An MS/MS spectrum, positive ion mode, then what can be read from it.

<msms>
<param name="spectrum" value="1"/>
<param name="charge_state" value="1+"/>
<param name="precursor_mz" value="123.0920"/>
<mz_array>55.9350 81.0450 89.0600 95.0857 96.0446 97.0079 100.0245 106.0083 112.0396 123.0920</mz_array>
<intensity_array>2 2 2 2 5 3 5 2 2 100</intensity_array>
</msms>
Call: Ion formula probably C7H11N2+. RT 0.4 min.

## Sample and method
Mass spectrometer: Q Exactive
Run type: blank
Dataset: U19 T1000 Serum Untargeted Metabolomics
Accession: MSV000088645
